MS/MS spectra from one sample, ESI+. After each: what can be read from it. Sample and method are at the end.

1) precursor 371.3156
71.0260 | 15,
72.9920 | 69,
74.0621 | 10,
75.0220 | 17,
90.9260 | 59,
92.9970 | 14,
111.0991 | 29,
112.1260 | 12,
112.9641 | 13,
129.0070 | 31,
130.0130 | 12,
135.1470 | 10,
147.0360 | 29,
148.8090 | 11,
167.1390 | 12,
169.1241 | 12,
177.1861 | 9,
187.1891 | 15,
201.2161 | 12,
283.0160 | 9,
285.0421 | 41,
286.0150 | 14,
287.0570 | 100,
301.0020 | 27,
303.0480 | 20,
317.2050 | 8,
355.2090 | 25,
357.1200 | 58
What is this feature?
Tentative composition C22H43O4+. Much of the strong signal is not assigned to this ion. Retention 1.6 min.

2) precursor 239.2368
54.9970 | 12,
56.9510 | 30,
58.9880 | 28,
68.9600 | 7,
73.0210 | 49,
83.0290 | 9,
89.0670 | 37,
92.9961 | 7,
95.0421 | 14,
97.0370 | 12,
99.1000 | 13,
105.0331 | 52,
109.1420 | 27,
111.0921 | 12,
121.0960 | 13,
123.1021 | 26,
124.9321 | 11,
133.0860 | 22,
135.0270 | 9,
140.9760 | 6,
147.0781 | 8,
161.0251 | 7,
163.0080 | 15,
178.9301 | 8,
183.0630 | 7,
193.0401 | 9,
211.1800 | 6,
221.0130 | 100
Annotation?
No formula scored well. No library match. Retention 1.6 min.

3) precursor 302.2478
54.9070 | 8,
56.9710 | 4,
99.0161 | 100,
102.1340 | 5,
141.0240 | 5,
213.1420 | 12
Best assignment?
Tentative composition C20H32NO+. Much of the strong signal is not assigned to this ion. Retention 1.6 min.

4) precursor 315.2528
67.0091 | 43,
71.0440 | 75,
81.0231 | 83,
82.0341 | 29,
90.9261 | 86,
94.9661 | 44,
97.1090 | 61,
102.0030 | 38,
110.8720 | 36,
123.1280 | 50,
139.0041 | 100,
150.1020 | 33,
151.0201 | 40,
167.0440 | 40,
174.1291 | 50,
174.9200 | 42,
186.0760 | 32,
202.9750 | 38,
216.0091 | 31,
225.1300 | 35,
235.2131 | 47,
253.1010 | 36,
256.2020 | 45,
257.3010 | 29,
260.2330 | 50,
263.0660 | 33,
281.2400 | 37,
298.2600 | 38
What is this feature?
Tentative composition C18H35O4+. Much of the strong signal is not assigned to this ion. Retention 1.6 min.

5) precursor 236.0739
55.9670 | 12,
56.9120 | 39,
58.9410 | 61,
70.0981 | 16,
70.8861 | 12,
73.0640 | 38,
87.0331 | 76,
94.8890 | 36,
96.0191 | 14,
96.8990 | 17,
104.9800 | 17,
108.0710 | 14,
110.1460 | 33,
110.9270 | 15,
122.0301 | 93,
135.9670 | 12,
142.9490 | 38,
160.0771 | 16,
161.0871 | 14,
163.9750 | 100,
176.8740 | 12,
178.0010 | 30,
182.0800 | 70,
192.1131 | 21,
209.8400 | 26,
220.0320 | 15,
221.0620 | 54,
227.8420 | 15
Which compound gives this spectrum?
No formula scored well. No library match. Retention 1.6 min.

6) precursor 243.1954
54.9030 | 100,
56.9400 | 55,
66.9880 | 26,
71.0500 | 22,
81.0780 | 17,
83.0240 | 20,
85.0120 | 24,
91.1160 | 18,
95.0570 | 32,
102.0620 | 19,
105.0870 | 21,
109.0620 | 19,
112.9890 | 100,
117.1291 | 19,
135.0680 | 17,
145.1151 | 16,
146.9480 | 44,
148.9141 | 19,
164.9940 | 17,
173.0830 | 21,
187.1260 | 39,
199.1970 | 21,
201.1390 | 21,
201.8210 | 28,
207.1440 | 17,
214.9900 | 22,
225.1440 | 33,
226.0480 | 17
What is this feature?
Tentative composition C14H27O3+. This ion alone may not settle the call. Much of the strong signal is not assigned to this ion. Retention 1.6 min.

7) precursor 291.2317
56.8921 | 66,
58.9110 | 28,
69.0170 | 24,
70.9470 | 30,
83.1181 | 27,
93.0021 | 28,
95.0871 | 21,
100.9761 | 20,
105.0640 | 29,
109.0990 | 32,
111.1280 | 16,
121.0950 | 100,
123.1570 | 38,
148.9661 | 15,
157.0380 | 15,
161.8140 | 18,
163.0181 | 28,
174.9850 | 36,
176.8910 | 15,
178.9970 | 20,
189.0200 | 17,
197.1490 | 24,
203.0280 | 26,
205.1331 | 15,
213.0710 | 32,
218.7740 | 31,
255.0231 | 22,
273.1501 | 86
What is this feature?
Tentative composition C19H31O2+. Much of the strong signal is not assigned to this ion. Retention 1.6 min.

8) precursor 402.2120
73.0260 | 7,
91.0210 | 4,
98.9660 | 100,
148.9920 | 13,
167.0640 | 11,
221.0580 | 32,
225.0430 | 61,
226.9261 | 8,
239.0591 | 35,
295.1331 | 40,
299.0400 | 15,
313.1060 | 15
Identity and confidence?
Likely siloxane background ion. A better scan would help confirm this. Retention 1.6 min.

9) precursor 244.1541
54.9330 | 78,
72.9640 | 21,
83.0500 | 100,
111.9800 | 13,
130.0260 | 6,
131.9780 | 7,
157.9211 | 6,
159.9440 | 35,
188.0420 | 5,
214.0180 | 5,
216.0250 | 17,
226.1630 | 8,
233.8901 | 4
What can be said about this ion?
Composition C12H22NO4+; not identified further. A better scan would help confirm this. Much of the strong signal is not assigned to this ion. Retention 1.6 min.

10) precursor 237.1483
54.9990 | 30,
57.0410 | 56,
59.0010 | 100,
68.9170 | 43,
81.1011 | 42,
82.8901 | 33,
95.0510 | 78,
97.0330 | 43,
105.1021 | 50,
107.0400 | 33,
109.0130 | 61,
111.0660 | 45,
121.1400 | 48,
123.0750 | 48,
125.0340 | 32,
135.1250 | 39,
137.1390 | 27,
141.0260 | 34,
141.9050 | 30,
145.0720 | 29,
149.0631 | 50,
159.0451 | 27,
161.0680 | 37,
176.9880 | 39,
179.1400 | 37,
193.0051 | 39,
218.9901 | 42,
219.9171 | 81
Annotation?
Tentative composition C14H21O3+. A better scan would help confirm this. Much of the strong signal is not assigned to this ion. Retention 1.6 min.

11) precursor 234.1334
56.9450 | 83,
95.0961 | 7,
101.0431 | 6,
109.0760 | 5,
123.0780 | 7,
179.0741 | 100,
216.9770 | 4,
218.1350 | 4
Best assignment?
Tentative composition C10H20NO5+. This ion alone may not settle the call. Much of the strong signal is not assigned to this ion. Retention 1.6 min.

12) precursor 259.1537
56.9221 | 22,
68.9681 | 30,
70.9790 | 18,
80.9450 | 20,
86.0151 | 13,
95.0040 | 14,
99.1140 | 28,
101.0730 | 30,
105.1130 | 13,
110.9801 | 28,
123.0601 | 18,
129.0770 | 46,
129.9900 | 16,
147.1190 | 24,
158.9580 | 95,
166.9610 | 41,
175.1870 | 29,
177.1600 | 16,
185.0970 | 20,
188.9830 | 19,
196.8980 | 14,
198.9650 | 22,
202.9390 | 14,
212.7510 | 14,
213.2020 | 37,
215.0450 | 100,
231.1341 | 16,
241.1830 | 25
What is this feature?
No formula scored well. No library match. Retention 1.6 min.

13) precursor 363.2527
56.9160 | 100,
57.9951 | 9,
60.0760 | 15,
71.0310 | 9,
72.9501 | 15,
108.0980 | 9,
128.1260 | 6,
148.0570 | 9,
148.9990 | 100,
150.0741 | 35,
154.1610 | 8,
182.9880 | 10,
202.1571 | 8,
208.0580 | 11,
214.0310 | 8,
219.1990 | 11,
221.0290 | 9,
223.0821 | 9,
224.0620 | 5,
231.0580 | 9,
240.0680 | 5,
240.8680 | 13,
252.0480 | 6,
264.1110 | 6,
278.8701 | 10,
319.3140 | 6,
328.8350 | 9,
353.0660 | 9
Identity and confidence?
Composition C22H35O4+; not identified further. A better scan would help confirm this. Much of the strong signal is not assigned to this ion. Retention 1.6 min.

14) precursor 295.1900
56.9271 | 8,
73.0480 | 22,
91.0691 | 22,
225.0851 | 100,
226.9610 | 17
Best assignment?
Likely siloxane background ion. A better scan would help confirm this. Retention 1.6 min.

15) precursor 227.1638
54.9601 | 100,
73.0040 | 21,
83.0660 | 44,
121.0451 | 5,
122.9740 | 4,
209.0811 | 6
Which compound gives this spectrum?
Composition C13H23O3+; not identified further. A better scan would help confirm this. Much of the strong signal is not assigned to this ion. Retention 1.6 min.

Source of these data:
Sample origin: Homo sapiens
MS platform: Orbitrap Eclipse
Study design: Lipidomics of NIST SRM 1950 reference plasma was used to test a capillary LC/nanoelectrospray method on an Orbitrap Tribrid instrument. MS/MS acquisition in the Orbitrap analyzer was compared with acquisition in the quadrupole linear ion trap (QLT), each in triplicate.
Material: plasma (NIST SRM 1950 reference material)
Method: MS/MS in quadrupole linear ion trap
Project: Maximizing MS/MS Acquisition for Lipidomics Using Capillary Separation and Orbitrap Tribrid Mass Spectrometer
